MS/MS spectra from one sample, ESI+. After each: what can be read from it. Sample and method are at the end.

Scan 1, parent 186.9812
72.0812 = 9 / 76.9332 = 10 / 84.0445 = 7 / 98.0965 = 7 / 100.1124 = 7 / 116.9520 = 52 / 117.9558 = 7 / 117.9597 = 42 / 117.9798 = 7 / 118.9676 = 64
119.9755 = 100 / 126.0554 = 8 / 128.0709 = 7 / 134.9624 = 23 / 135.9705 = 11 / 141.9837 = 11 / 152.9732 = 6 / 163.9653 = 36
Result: Reads as inorganic or metal-containing ion. tR 6.1 min.

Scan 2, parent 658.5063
55.8932 = 5 / 59.0498 = 8 C3H7O+ / 64.0754 = 6 / 64.0895 = 7 / 87.0442 = 10 C4H7O2+ / 89.0598 = 100 C4H9O2+ / 106.0500 = 14 / 125.9730 = 6 / 133.0865 = 67 C6H13O3+ / 145.0611 = 21
177.1126 = 17 C8H17O4+ / 190.8004 = 7 / 236.7787 = 9 / 237.2218 = 17 C16H29O+ / 294.2427 = 13 C18H32NO2+ / 312.2538 = 9 C18H34NO3+ / 546.6746 = 8
Result: Likely formula C33H68O11 ([M+NH4]+, ion C33H72NO11+). Likely class: Organooxygen compounds. tR 6.2 min.
Possible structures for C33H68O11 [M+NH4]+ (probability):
C13-Alcohol-10-ethoxylate, CCCCCCCCCCCCCOCCOCCOCCOCCOCCOCCOCCOCCOCCOCCO: 0.22
CCCCCCCCCCCC(C)OCCOCCOCCOCCOCCOCCOCCOCCOCCOCCO: 0.20
CC(C)CCCCCCCCCCOCCOCCOCCOCCOCCOCCOCCOCCOCCOCCO: 0.05
other: 0.53

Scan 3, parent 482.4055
89.0598 = 100 / 90.0632 = 4 / 107.0705 = 2 / 133.0863 = 53 / 134.0896 = 3 / 177.1125 = 16 / 195.1234 = 4 C8H19O5+ / 239.1492 = 2 / 283.1754 = 42 C12H27O7+ / 284.1788 = 6
Result: Likely formula C25H52O7 ([M+NH4]+, ion C25H56NO7+). Likely class: Organooxygen compounds. tR 6.2 min.
Possible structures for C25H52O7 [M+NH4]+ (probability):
CCCCCCCCCCCCCOCCOCCOCCOCCOCCOCCO: 0.27
CCCCCCCCCCCC(C)OCCOCCOCCOCCOCCOCCO (in silico): 0.08
other: 0.65

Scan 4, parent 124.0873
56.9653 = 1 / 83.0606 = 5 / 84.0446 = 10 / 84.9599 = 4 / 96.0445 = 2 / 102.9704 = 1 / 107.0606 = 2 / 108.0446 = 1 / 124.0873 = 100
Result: Tentative composition C6H10N3+. This spectrum alone may not be enough to confirm it. tR 6.2 min.

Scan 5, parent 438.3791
57.0704 = 4 C4H9+ / 71.0860 = 3 / 89.0598 = 100 / 90.0632 = 5 / 90.9766 = 4 / 105.0701 = 3 / 109.1014 = 4 C8H13+ / 121.1015 = 3 / 133.0864 = 70 / 134.0897 = 4
147.1173 = 3 / 151.0970 = 5 C6H15O4+ / 165.0915 = 13 C10H13O2+ / 177.1125 = 6 / 195.1233 = 6 C8H19O5+ / 239.1491 = 57 C10H23O6+ / 240.1522 = 8 / 275.1983 = 3
Result: Likely formula C23H48O6 ([M+NH4]+, ion C23H52NO6+). Likely class: Organooxygen compounds. tR 6.2 min.
Possible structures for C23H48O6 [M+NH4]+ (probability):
2-[2-[2-[2-(2-tridecoxyethoxy)ethoxy]ethoxy]ethoxy]ethanol, CCCCCCCCCCCCCOCCOCCOCCOCCOCCO: 0.13
CCCCCCCCCCCC(C)OCCOCCOCCOCCOCCO (in silico): 0.08
CCCCCCCC(CCCCC)OCCOCCOCCOCCOCCO: 0.03
other: 0.76

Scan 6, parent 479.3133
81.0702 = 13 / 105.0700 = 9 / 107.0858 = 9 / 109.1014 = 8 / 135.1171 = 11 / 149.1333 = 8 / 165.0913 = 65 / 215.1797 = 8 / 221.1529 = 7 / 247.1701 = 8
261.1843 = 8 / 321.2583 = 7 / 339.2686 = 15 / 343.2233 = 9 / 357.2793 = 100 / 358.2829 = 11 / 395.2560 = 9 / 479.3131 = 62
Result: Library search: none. Ranked ion formulas (unconfirmed): C26H43N2O6+ 0.14. Fragments with one fitting formula: 149.1333 C11H17+, 135.1171 C10H15+, 109.1014 C8H13+, 107.0858 C8H11+, 105.0700 C8H9+, 81.0702 C6H9+. tR 6.2 min.

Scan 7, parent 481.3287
54.9882 = 6 / 81.0700 = 9 C6H9+ / 90.0630 = 5 / 90.9768 = 15 / 91.8896 = 9 / 133.0863 = 9 / 165.0913 = 100 C10H13O2+ / 166.0948 = 17 / 205.1228 = 7 C13H17O2+ / 214.9705 = 6
240.1567 = 6 / 260.0546 = 7 / 317.2446 = 31 C19H34NaO2+ / 417.9668 = 7 / 481.3297 = 84 C29H46NaO4+ precursor
Result: Tentative composition C29H46NaO4+. Another ion of the same compound would help confirm this. tR 6.1 min.

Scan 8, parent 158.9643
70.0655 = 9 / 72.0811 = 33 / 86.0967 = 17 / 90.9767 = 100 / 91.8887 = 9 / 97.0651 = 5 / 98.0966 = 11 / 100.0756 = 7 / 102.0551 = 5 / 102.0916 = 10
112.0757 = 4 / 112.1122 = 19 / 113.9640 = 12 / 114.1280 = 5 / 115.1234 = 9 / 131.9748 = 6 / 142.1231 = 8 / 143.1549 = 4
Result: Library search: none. No confident formula. tR 6.2 min.

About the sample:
Source: Homo sapiens
Instrument: Q Exactive
Preparation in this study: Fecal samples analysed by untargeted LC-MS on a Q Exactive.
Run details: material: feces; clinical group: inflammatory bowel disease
Study: IBD Stool Samples Metabolomics
Keywords: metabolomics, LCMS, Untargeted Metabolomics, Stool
